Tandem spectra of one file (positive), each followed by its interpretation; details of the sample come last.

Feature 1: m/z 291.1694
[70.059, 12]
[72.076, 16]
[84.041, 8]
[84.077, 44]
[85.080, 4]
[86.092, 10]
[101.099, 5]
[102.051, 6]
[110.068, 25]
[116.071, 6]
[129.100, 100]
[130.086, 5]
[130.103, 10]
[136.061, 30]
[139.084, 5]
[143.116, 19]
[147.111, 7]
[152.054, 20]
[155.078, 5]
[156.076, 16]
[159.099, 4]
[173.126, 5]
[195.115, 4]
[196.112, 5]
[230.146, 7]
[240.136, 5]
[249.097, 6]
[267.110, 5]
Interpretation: Low-mass fragments fit 130.086 C6H12NO2+, 116.071 C5H10NO2+. Observed at 1.5 min.

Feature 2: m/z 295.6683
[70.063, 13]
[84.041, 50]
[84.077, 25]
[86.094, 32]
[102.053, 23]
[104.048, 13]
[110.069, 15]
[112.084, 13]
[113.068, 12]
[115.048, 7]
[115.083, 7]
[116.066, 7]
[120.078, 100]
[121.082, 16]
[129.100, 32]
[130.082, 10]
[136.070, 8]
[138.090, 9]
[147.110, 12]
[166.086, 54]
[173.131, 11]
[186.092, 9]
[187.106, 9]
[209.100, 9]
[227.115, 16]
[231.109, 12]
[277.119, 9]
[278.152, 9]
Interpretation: Not annotated. Observed at 1.6 min.

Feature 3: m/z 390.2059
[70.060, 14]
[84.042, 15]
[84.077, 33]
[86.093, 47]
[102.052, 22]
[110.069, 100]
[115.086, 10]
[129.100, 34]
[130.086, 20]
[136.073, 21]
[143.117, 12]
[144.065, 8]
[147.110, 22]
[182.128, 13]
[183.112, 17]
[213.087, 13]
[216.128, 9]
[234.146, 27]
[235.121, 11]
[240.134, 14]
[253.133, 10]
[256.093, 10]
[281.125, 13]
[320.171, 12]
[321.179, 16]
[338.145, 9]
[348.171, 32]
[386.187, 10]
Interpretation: Low-mass fragments fit 144.065 C6H10NO3+, 115.086 C5H11N2O+. Observed at 3.0 min.

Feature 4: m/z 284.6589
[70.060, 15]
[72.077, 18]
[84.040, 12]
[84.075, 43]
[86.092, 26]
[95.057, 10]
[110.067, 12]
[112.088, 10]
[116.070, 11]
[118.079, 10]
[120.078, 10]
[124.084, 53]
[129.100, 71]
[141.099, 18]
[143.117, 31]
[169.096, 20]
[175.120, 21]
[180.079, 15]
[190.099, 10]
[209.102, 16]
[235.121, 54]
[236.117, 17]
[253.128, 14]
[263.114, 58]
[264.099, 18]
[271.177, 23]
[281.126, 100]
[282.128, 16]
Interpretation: No confident match or formula. Observed at 3.1 min.

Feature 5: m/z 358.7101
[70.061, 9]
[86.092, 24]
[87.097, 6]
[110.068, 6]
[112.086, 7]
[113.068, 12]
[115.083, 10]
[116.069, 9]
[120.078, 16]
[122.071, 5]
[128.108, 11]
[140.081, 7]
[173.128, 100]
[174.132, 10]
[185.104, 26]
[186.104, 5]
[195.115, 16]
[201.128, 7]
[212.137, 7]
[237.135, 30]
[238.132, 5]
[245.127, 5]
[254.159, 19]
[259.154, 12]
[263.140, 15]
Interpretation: Low-mass fragments fit 140.081 C6H10N3O+, 122.071 C6H8N3+, 116.069 C5H10NO2+, 112.086 C5H10N3+. Observed at 3.9 min.

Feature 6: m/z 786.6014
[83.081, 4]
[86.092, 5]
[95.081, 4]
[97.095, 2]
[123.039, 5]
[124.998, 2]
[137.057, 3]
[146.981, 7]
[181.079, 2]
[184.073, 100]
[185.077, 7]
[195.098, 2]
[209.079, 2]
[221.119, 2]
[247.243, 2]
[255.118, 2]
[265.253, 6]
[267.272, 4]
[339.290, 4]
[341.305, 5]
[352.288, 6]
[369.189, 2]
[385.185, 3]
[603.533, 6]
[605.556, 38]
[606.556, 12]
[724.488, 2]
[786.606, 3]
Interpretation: The ion is C44H85NO8P+. This scan alone may not settle the call. (p = 0.96). Observed at 9.5 min.
Annotated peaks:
- m/z 184.073 C5H15NO4P+
- m/z 265.253 C18H33O+
- m/z 339.290 C21H39O3+
- m/z 341.305 C21H41O3+
- m/z 603.533 C39H71O4+
- m/z 786.606 precursor

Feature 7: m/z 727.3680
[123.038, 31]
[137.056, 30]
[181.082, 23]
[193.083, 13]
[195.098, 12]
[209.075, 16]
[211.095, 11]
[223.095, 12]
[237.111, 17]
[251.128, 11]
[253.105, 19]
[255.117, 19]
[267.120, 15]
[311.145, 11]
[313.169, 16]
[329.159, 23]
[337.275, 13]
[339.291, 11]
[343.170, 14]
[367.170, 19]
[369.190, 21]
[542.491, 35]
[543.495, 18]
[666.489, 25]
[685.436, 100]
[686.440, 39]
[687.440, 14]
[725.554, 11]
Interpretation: Tentative composition C38H56NaO12+. Observed at 13.8 min.

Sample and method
Organism: Homo sapiens
MS platform: maXis
Preparation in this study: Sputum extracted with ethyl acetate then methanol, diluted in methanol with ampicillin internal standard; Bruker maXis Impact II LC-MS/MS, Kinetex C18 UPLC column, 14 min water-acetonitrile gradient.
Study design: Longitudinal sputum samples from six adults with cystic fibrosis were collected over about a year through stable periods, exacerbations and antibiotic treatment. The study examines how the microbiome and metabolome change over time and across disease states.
Run details: method: Bruker maXis Impact II, C18 reversed-phase LC-MS/MS; extract: ethyl acetate and methanol; clinical group: cystic fibrosis; material: sputum
Project: Longitudinal CF Sputum Samples
Tags: Cystic Fibrosis
